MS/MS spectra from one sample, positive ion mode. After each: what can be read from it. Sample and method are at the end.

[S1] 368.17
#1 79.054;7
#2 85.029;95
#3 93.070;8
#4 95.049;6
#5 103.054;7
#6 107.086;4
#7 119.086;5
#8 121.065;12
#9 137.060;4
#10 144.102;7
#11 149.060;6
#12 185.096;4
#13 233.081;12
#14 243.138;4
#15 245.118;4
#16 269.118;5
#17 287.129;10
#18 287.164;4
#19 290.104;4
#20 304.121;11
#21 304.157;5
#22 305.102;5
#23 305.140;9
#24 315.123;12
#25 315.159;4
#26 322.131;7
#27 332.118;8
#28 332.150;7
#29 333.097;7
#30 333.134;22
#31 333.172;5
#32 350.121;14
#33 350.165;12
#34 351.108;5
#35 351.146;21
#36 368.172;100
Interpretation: Small ions: 144.102 C7H14NO2+, 121.065 C8H9O+, 119.086 C9H11+, 103.054 C8H7+, 95.049 C6H7O+, 93.070 C7H9+, 85.029 C4H5O2+, 79.054 C6H7+. Formula: undetermined. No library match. Observed at 4.2 min.

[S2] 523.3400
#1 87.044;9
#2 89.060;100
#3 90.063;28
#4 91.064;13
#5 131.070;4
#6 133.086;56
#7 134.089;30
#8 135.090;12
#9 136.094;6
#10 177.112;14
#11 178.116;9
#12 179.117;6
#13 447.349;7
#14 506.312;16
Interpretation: Small ions: 133.086 C6H13O3+, 89.060 C4H9O2+, 87.044 C4H7O2+. Formula: undetermined. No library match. Observed at 4.3 min.

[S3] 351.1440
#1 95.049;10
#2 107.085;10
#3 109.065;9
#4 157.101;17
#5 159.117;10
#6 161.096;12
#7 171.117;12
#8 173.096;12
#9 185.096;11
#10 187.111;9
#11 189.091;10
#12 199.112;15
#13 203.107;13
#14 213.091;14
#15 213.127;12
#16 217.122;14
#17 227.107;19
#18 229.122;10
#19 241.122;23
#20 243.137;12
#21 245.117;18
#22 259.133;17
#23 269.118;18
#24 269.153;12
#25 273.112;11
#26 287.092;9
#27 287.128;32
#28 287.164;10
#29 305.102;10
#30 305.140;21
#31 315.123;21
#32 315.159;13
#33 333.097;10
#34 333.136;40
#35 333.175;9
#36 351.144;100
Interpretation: Small ions: 171.117 C13H15+, 159.117 C12H15+, 157.101 C12H13+, 109.065 C7H9O+, 107.085 C8H11+, 95.049 C6H7O+. Formula: undetermined. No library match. Observed at 4.3 min.

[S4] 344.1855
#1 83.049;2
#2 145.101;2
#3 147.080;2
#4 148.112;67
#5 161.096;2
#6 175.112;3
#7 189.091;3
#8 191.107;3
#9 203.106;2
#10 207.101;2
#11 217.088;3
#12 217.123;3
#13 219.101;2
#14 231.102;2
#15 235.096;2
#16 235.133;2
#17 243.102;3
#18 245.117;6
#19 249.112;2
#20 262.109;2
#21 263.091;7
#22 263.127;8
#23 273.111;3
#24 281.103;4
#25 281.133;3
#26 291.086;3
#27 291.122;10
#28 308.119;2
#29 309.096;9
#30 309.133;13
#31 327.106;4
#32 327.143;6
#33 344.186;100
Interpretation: Small ions: 148.112 C10H14N+. Formula: undetermined. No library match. Observed at 4.3 min.

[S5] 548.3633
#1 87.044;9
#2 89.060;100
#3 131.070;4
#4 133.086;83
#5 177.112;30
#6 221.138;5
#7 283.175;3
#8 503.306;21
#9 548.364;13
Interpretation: Small ions: 133.086 C6H13O3+, 89.060 C4H9O2+, 87.044 C4H7O2+. Formula: undetermined. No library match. Observed at 4.3 min.

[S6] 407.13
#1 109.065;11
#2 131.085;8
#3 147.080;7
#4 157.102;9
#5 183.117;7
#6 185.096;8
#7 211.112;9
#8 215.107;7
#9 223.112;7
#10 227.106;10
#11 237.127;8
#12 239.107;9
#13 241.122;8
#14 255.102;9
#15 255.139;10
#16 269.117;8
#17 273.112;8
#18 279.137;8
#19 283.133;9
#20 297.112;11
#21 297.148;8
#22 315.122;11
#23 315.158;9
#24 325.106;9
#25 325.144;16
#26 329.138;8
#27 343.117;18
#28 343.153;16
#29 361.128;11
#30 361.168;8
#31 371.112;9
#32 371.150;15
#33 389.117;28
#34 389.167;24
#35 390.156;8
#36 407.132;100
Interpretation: Small ions: 157.102 C12H13+, 131.085 C10H11+, 109.065 C7H9O+. Formula: undetermined. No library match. Observed at 4.2 min.

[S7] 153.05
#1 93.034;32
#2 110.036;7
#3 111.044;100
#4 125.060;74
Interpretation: Formula: undetermined. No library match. Observed at 4.3 min.

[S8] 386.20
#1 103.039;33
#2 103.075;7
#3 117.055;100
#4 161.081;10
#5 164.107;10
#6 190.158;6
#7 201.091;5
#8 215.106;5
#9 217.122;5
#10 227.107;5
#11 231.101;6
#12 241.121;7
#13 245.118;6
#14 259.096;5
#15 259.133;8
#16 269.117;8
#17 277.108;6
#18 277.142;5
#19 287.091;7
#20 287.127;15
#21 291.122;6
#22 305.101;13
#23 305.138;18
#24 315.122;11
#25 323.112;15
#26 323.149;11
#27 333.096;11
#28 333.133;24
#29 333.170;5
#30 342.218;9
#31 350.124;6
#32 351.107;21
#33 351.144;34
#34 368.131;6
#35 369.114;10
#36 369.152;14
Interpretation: Small ions: 164.107 C10H14NO+, 161.081 C7H13O4+, 117.055 C5H9O3+, 103.075 C5H11O2+, 103.039 C4H7O3+. Formula: undetermined. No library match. Observed at 4.2 min.

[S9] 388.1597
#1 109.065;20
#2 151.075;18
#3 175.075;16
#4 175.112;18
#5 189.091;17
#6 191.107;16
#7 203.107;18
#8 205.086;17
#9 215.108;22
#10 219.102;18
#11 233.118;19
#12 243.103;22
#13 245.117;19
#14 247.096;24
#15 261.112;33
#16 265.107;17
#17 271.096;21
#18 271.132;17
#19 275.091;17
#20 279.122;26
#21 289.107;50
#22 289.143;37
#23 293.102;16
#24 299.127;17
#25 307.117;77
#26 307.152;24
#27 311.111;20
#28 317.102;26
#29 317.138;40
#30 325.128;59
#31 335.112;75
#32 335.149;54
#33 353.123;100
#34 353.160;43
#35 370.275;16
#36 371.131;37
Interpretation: Small ions: 109.065 C7H9O+. Formula: undetermined. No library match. Observed at 4.2 min.

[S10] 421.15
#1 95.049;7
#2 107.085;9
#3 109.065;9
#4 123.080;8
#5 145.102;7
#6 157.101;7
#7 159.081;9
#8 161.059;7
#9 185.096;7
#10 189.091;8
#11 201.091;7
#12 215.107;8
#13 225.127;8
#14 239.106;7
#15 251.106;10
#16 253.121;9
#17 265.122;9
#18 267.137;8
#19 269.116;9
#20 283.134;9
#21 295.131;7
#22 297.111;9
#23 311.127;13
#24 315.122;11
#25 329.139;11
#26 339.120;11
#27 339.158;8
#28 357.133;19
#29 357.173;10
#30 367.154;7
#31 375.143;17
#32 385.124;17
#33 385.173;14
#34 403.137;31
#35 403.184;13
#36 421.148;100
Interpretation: Small ions: 157.101 C12H13+, 145.102 C11H13+, 123.080 C8H11O+, 109.065 C7H9O+, 107.085 C8H11+, 95.049 C6H7O+. Formula: undetermined. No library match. Observed at 4.2 min.

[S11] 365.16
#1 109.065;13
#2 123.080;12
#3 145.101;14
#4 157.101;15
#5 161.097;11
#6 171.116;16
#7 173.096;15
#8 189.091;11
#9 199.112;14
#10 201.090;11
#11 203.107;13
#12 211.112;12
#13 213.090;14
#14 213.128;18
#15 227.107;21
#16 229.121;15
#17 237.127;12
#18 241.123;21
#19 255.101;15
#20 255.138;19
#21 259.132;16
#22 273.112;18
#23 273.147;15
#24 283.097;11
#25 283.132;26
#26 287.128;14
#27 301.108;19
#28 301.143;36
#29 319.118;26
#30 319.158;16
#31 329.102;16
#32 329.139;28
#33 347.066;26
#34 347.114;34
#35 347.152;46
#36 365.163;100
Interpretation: Small ions: 171.116 C13H15+, 157.101 C12H13+, 145.101 C11H13+, 123.080 C8H11O+, 109.065 C7H9O+. Formula: undetermined. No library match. Observed at 4.2 min.

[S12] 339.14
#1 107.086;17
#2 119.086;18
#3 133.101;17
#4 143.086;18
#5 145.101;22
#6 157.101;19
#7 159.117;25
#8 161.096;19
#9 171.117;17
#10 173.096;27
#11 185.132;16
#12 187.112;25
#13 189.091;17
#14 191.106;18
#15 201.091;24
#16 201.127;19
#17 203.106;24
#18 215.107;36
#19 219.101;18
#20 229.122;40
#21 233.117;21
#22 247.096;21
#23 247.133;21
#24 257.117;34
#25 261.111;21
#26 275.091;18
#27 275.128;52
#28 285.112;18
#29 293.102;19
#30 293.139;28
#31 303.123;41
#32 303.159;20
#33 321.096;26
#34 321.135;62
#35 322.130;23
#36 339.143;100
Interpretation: Likely calcium adduct ion: CaC17H28O2Cl+. Confidence 0.60. Observed at 4.3 min.

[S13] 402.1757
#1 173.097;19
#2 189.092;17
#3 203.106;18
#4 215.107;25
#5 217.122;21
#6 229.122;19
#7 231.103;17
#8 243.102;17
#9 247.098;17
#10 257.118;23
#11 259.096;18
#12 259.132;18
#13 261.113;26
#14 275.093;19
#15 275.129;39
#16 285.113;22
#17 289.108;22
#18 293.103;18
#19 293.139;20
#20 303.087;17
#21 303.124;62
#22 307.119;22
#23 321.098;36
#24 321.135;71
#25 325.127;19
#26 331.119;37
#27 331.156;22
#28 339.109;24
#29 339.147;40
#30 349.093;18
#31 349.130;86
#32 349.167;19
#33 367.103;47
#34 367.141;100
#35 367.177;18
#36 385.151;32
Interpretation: Formula: undetermined. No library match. Observed at 4.2 min.

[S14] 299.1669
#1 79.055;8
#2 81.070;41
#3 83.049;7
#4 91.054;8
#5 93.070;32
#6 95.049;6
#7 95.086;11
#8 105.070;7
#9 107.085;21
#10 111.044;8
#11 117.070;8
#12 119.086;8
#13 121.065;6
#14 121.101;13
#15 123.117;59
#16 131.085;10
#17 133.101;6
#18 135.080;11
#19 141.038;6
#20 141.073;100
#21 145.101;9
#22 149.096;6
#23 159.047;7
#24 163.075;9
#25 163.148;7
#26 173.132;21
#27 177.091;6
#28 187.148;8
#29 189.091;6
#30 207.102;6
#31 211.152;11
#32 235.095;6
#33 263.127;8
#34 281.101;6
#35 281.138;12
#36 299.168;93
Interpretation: Small ions: 163.148 C12H19+, 149.096 C10H13O+, 135.080 C9H11O+, 133.101 C10H13+, 123.117 C9H15+, 121.101 C9H13+, 121.065 C8H9O+, 119.086 C9H11+, 111.044 C6H7O2+, 107.085 C8H11+, 105.070 C8H9+, 95.086 C7H11+, 95.049 C6H7O+, 93.070 C7H9+, 91.054 C7H7+, 83.049 C5H7O+, 81.070 C6H9+, 79.055 C6H7+. Formula: undetermined. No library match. Observed at 4.4 min.

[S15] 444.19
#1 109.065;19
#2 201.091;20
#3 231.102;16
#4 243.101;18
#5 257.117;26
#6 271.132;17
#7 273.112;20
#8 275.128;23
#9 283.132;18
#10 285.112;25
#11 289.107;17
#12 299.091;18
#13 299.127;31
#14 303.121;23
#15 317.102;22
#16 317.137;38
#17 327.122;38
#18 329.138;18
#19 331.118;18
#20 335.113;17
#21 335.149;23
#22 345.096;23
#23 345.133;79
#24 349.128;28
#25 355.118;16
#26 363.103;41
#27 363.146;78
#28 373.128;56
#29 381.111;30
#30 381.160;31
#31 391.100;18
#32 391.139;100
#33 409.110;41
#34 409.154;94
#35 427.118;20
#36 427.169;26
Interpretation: Small ions: 109.065 C7H9O+. Formula: undetermined. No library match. Observed at 4.2 min.

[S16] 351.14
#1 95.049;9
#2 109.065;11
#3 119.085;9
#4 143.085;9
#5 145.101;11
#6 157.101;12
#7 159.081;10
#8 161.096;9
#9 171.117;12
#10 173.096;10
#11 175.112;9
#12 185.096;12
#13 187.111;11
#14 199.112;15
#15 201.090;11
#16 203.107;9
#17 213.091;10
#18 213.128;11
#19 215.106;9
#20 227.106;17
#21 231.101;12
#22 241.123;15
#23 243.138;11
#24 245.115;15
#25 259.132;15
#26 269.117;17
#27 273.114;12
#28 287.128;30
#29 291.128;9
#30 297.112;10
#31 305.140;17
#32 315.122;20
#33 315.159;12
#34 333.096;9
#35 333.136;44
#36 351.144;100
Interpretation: Small ions: 171.117 C13H15+, 157.101 C12H13+, 145.101 C11H13+, 143.085 C11H11+, 119.085 C9H11+, 109.065 C7H9O+, 95.049 C6H7O+. Formula: undetermined. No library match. Observed at 4.2 min.

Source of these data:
Source given for the study: environmental samples
Acquired on: Q Exactive
Study design: Non-targeted LC-MS/MS of dissolved organic matter extracted from coral reef seawater collected during a cruise across several reef sites. The design compares reef water samples from different sites, with system blanks as controls.
Sample: setting: coral reef; material: coral reef seawater dissolved organic matter; extract: PPL solid phase extraction
Dataset: Coral Reef DOM - HRAMP
Tags: Coral reef, DOM, Dissolved Organic Matter, Environmental Metabolomics
MassIVE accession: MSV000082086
